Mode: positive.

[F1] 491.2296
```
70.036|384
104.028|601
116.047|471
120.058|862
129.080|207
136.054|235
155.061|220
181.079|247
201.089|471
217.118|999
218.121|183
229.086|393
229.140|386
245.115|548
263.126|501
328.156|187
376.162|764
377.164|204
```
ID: Formula: undetermined. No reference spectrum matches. tR 3.0 min.

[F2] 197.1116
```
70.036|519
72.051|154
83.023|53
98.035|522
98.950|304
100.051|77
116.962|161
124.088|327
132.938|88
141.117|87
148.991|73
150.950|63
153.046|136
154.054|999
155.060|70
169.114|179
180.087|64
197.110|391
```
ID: Small ions: 100.051 C3H6N3O+. Formula: undetermined. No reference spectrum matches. tR 4.0 min.

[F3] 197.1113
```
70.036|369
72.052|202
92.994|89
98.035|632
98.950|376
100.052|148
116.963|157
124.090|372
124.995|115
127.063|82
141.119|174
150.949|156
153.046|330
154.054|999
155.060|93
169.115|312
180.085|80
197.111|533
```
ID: Precursor loses CO to 169.115. Formula: undetermined. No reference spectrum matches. tR 4.0 min.

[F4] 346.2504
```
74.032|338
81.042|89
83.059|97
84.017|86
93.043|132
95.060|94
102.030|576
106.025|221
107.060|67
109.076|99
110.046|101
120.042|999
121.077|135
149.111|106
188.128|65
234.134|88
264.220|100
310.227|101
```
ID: Small ions: 109.076 C6H9N2+, 107.060 C6H7N2+. Formula: undetermined. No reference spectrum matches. tR 4.0 min.

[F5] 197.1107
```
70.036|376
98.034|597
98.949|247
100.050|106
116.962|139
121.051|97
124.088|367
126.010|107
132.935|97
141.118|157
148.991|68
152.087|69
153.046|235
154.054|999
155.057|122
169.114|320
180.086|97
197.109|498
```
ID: Precursor loses CO to 169.114. Formula: undetermined. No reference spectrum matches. tR 4.0 min.

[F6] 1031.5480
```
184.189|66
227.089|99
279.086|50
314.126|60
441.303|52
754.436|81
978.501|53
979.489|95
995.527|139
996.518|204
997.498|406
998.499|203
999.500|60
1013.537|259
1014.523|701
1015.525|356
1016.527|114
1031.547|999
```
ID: Precursor loses H2O to 1013.537, 2 H2O to 995.527. Formula: undetermined. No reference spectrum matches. tR 4.1 min.

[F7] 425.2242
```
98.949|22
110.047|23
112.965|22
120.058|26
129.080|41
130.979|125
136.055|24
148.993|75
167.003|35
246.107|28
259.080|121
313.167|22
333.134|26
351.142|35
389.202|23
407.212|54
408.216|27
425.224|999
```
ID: Precursor loses H2O to 407.212, 2 H2O to 389.202. Formula: undetermined. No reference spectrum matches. tR 4.3 min.

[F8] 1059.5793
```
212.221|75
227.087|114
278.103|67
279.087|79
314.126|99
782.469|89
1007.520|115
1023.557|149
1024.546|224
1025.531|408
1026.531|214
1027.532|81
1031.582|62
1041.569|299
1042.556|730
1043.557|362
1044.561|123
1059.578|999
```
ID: Precursor loses H2O to 1041.569, 2 H2O to 1023.557. Formula: undetermined. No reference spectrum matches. tR 4.4 min.

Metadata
Study organism: Skin microbe isolates
Mass spectrometer: impact HD
This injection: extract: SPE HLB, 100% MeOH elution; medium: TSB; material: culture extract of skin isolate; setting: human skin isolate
Study: Human Skin Microbiome Isolates
Tags: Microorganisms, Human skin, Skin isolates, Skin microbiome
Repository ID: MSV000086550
